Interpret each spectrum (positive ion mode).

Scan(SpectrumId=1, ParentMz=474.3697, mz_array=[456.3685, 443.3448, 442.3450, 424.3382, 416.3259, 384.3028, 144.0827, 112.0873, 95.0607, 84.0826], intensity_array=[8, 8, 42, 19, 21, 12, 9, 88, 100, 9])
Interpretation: Tentative composition C28H48N3O3+. Elutes at 6.3 min.
Assigned peaks: m/z 442.3450 C27H44N3O2+ loss of CH4O | m/z 416.3259 C25H42N3O2+ loss of C3H6O | m/z 384.3028 C24H38N3O+ loss of C4H10O2 | m/z 112.0873 C5H10N3+ | m/z 95.0607 C5H7N2+

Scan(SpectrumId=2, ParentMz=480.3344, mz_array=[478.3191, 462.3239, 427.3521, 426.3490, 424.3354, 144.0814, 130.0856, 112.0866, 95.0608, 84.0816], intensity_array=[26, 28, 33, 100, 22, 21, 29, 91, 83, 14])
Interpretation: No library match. Formula: undetermined. Mass differences fit H2O to 462.3239. Low-mass fragments fit 112.0866 C5H10N3+, 95.0608 C5H7N2+, 84.0816 C5H10N+. Elutes at 6.3 min.

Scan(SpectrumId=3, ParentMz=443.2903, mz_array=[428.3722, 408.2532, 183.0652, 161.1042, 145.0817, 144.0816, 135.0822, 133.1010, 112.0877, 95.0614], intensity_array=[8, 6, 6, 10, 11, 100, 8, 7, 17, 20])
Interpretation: Tentative composition C26H39N2O4+. Elutes at 6.4 min.
Assigned peaks: m/z 408.2532 C26H34NO3+ loss of H2O + NH3 | m/z 183.0652 C9H11O4+ | m/z 133.1010 C10H13+ | m/z 95.0614 C5H7N2+

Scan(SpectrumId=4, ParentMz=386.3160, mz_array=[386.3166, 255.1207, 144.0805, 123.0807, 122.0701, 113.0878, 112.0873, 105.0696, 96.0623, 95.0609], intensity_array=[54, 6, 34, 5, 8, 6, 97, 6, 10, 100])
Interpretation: C24H40N3O+; most likely C24H39N3O as [M+H]+. No structure assigned. Elutes at 6.7 min.
Structure candidates for C24H39N3O [M+H]+, most likely first: CCC=CCC=CCC=CCCCCCCCCC(=O)NCCc1ncc[nH]1 (in silico) (0.11) | other (0.89)
Assigned peaks: m/z 386.3166 C24H40N3O+ precursor | m/z 123.0807 C8H11O+ | m/z 112.0873 C5H10N3+ | m/z 105.0696 C8H9+ | m/z 95.0609 C5H7N2+

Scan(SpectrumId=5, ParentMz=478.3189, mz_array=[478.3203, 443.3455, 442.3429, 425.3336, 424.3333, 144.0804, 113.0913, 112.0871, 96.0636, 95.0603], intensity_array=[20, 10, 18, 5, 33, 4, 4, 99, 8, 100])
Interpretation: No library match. Formula: undetermined. Mass differences fit HCl to 442.3429. Low-mass fragments fit 112.0871 C5H10N3+, 95.0603 C5H7N2+. Elutes at 6.7 min.

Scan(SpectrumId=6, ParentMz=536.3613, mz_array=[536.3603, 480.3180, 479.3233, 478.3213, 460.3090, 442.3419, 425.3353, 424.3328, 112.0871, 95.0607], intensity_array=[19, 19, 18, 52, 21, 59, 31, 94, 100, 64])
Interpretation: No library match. Formula: undetermined. Low-mass fragments fit 112.0871 C5H10N3+, 95.0607 C5H7N2+. Elutes at 7.1 min.

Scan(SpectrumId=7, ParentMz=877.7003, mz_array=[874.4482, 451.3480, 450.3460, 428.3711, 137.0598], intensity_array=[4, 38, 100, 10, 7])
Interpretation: C54H90N6NaO2+; most likely C27H45N3O as [2M+Na]+. No structure assigned. This ion alone may not settle the call. Elutes at 7.2 min.
Assigned peaks: m/z 450.3460 C27H45N3NaO+ | m/z 428.3711 C24H47N5Na+ | m/z 137.0598 C8H9O2+

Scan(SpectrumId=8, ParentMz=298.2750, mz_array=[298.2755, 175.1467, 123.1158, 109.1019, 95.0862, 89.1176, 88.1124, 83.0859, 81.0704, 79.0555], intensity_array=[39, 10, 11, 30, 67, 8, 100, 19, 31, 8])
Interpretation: C18H36NO2+; most likely C18H35NO2 as [M+H]+. No structure assigned. Elutes at 7.2 min.
Assigned peaks: m/z 298.2755 C18H36NO2+ precursor | m/z 109.1019 C8H13+ | m/z 95.0862 C7H11+ | m/z 88.1124 C5H14N+ | m/z 83.0859 C6H11+ | m/z 81.0704 C6H9+

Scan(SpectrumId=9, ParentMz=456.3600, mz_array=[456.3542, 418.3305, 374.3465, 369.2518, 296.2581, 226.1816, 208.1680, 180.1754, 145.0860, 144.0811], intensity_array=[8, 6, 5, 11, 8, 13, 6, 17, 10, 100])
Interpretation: Tentative composition C28H46N3O2+. Elutes at 7.3 min.
Structure candidates for C28H45N3O2 [M+H]+, most likely first: CCCCCNC(=O)CCCCCCCCCCCC(=O)NCCc1c[nH]c2ccccc12 (in silico) (0.13) | other (0.87)
Assigned peaks: m/z 456.3542 C28H46N3O2+ precursor | m/z 296.2581 C18H34NO2+ | m/z 226.1816 C13H24NO2+ | m/z 180.1754 C12H22N+

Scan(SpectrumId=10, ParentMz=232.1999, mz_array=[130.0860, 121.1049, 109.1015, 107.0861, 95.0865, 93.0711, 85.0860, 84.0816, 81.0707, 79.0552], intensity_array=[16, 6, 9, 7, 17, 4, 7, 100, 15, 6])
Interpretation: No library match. Formula: undetermined. Elutes at 7.3 min.

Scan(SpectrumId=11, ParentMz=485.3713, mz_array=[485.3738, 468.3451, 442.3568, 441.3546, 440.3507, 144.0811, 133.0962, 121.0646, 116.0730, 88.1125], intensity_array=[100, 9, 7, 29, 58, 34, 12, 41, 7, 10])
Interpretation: C28H50N2NaO3+; most likely C28H50N2O3 as [M+Na]+. No structure assigned. Elutes at 7.3 min.
Assigned peaks: m/z 485.3738 C28H50N2NaO3+ precursor | m/z 468.3451 C28H47NNaO3+ loss of NH3 | m/z 440.3507 C27H47NNaO2+ loss of CH3NO | m/z 121.0646 C8H9O+ | m/z 88.1125 C5H14N+

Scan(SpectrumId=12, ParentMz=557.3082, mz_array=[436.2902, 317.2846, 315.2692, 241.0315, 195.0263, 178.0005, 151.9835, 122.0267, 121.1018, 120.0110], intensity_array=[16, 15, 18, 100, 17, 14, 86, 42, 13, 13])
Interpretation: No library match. Formula: undetermined. Low-mass fragments fit 121.1018 C9H13+. Elutes at 7.4 min.

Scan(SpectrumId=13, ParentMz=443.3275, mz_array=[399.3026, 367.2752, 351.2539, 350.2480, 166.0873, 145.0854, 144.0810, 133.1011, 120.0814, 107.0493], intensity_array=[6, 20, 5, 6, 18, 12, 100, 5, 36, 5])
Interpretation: C27H43N2O3+; most likely C27H42N2O3 as [M+H]+. No structure assigned. Elutes at 7.6 min.
Structure candidates for C27H42N2O3 [M+H]+, most likely first: O=C(O)CCCCCCCCCCCCCCCC(=O)NCCc1c[nH]c2ccccc12 (in silico) (0.12) | CC(=O)OCCCCCCCCCCCCCCC(=O)NCCc1c[nH]c2ccccc12 (in silico) (0.04) | other (0.84)
Assigned peaks: m/z 399.3026 C25H39N2O2+ loss of C2H4O | m/z 367.2752 C24H35N2O+ loss of C3H8O2 | m/z 350.2480 C24H32NO+ loss of C3H11NO2 | m/z 166.0873 C9H12NO2+ | m/z 133.1011 C10H13+ | m/z 120.0814 C8H10N+ | m/z 107.0493 C7H7O+

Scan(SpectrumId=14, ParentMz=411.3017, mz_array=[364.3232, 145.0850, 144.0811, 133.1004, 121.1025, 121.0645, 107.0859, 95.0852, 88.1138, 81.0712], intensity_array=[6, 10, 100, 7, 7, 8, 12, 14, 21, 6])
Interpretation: Tentative composition C26H39N2O2+. Elutes at 7.7 min.
Assigned peaks: m/z 121.0645 C8H9O+ | m/z 107.0859 C8H11+ | m/z 95.0852 C7H11+

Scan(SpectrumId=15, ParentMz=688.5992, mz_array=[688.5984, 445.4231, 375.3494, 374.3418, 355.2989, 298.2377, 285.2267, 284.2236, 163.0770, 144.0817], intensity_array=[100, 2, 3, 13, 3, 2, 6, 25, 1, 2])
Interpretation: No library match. Formula candidates: C42H78N3O4+ 0.23. Elutes at 7.7 min.

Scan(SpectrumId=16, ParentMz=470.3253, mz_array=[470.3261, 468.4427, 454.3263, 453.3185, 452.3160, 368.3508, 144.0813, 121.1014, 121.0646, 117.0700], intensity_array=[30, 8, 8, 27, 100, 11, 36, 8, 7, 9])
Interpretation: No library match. Formula candidates: C29H44NO4+ 0.84; C27H45NNaO4+ 0.12. If right, neutral C29H43NO4, [M+H]+. Under C29H44NO4+: main product ions: 452.3160 C29H42NO3+, 121.1014 C9H13+, 121.0646 C8H9O+, 117.0700 C9H9+. Mass differences fit H2O to 452.3160. Elutes at 7.8 min.

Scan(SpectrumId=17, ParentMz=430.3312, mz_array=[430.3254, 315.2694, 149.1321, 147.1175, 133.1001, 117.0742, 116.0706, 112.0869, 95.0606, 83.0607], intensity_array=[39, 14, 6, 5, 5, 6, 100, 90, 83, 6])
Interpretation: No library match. Formula: undetermined. Low-mass fragments fit 149.1321 C11H17+, 147.1175 C11H15+, 116.0706 C5H10NO2+, 112.0869 C5H10N3+, 95.0606 C5H7N2+, 83.0607 C4H7N2+. Elutes at 7.8 min.

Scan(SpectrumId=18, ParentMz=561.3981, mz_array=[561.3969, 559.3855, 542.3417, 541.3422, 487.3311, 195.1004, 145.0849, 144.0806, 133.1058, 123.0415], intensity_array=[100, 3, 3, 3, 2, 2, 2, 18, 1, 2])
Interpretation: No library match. Formula: undetermined. Elutes at 7.8 min.

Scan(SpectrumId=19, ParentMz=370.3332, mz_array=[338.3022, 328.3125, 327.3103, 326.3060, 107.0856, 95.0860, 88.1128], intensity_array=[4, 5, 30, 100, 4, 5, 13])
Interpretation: Tentative composition C22H44NO3+. Elutes at 7.8 min.
Assigned peaks: m/z 326.3060 C20H40NO2+ loss of C2H4O | m/z 107.0856 C8H11+ | m/z 95.0860 C7H11+ | m/z 88.1128 C5H14N+

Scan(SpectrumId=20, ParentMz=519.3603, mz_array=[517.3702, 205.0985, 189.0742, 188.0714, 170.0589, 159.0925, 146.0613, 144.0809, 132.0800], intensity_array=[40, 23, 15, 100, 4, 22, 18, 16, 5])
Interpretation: C33H47N2O3+; most likely C33H46N2O3 as [M+H]+. No structure assigned. Elutes at 7.9 min.
Assigned peaks: m/z 205.0985 C11H13N2O2+ | m/z 188.0714 C11H10NO2+ | m/z 159.0925 C10H11N2+ | m/z 146.0613 C9H8NO+ | m/z 132.0800 C9H10N+

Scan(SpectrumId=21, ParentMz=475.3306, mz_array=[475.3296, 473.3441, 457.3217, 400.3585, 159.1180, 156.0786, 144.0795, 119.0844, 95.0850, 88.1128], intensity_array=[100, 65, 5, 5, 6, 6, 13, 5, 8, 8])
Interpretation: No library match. Formula: undetermined. Low-mass fragments fit 159.1180 C12H15+, 95.0850 C7H11+, 88.1128 C5H14N+. Elutes at 7.9 min.

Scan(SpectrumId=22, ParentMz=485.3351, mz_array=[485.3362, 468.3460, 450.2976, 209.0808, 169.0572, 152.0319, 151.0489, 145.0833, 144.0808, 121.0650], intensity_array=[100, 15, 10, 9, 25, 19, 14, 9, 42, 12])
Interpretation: Tentative composition C27H46N2NaO4+. Elutes at 8.0 min.
Assigned peaks: m/z 485.3362 C27H46N2NaO4+ precursor | m/z 209.0808 C11H13O4+ | m/z 152.0319 C5H7NNaO3+ | m/z 151.0489 C5H8N2NaO2+ | m/z 121.0650 C8H9O+

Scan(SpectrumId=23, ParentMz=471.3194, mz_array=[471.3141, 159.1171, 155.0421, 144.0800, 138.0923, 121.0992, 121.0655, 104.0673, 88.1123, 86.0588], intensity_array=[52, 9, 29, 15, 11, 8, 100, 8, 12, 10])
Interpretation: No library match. Formula candidates: C23H43N4O6+ 0.31. Low-mass fragments fit 159.1171 C12H15+, 138.0923 C8H12NO+, 121.0655 C8H9O+, 88.1123 C5H14N+. Elutes at 8.1 min.

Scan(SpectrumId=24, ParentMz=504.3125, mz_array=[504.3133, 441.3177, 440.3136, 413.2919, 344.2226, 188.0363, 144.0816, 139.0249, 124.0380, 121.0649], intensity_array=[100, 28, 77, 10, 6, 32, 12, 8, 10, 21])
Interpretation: Tentative composition C27H47NNaO4S+. Elutes at 8.1 min.
Assigned peaks: m/z 504.3133 C27H47NNaO4S+ precursor | m/z 440.3136 C26H43NNaO3+ loss of CH4OS | m/z 413.2919 C24H40NNaO3+• | m/z 344.2226 C16H35NNaO3S+ | m/z 188.0363 C5H11NNaO3S+ | m/z 124.0380 C4H7NNaO2+ | m/z 121.0649 C8H9O+

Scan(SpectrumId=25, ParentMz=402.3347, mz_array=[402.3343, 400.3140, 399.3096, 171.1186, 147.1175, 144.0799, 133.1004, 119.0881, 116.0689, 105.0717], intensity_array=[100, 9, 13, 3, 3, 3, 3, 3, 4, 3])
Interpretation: Tentative composition C24H45NNaO2+. This ion alone may not settle the call. Elutes at 8.2 min.

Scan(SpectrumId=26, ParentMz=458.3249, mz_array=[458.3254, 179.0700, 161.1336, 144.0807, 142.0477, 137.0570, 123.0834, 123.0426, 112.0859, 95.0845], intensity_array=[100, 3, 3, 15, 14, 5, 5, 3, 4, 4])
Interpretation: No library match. Formula: undetermined. Low-mass fragments fit 161.1336 C12H17+. Elutes at 8.3 min.

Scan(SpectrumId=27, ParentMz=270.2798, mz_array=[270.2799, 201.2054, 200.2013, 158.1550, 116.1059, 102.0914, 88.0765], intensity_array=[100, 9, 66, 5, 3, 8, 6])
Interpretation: C17H36NO+; most likely C17H35NO as [M+H]+. No structure assigned. Likely class: Fatty Acyls. Elutes at 8.3 min.
Structure candidates for C17H35NO [M+H]+, most likely first: amylamine-C12:0, CCCCCCCCCCCC(=O)NCCCCC (0.30) | other (0.70)
Assigned peaks: m/z 270.2799 C17H36NO+ precursor | m/z 200.2013 C12H26NO+ loss of C5H10 | m/z 158.1550 C9H20NO+ | m/z 102.0914 C5H12NO+ | m/z 88.0765 C4H10NO+

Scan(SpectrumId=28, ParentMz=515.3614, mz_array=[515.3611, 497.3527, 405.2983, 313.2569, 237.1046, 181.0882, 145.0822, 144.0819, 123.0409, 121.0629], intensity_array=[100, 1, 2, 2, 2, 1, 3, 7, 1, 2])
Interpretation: Tentative composition C32H48N2NaO2+. A better scan would help confirm this. Elutes at 8.4 min.

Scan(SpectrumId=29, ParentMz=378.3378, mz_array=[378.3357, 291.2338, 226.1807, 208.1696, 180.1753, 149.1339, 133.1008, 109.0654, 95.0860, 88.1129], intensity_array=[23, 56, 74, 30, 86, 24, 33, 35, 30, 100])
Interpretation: Tentative composition C24H44NO2+. May be an in-source fragment. Elutes at 8.4 min.
Assigned peaks: m/z 378.3357 C24H44NO2+ precursor | m/z 291.2338 C19H31O2+ loss of C5H13N | m/z 226.1807 C13H24NO2+ | m/z 208.1696 C13H22NO+ | m/z 180.1753 C12H22N+ | m/z 133.1008 C10H13+ | m/z 109.0654 C7H9O+ | m/z 95.0860 C7H11+ | m/z 88.1129 C5H14N+

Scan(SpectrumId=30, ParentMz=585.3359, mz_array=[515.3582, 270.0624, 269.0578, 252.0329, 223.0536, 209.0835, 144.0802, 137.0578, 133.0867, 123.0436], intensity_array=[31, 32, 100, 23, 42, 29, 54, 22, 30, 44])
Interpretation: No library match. Formula: undetermined. Low-mass fragments fit 133.0867 C6H13O3+. Commonly read as 133.0867 (polyethylene glycol unit), though other structures fit. Elutes at 8.4 min.

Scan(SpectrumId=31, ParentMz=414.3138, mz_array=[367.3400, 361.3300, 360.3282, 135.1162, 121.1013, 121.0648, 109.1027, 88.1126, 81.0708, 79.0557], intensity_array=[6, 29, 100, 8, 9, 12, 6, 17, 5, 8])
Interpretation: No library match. Formula: undetermined. Low-mass fragments fit 135.1162 C10H15+, 121.1013 C9H13+, 88.1126 C5H14N+, 81.0708 C6H9+. Elutes at 8.4 min.

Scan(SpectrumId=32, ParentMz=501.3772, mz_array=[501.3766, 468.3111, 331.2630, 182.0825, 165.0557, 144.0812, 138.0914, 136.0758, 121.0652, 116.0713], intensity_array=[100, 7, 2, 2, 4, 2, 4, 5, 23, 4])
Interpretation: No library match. Formula: undetermined. Low-mass fragments fit 121.0652 C8H9O+, 116.0713 C5H10NO2+. Elutes at 8.5 min.

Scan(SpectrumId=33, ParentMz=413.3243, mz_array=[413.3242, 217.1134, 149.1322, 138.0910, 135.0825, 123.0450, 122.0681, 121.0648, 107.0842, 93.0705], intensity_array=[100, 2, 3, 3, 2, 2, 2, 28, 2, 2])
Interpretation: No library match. Formula: undetermined. Low-mass fragments fit 149.1322 C11H17+, 123.0450 C7H7O2+, 93.0705 C7H9+. Elutes at 8.5 min.

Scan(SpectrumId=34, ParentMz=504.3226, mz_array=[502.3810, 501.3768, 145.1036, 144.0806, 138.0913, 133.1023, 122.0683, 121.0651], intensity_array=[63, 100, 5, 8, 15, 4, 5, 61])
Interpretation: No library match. Formula: undetermined. Low-mass fragments fit 121.0651 C8H9O+. Elutes at 8.5 min.

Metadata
Acquired on: maXis
This injection: run type: standard; material: synthetic N-acyl amide mixture from C22:3 fatty acid; method: LC-MS/MS positive mode, maXis Q-ToF
Title: Synthetic mixtures of acyl amides
Accession: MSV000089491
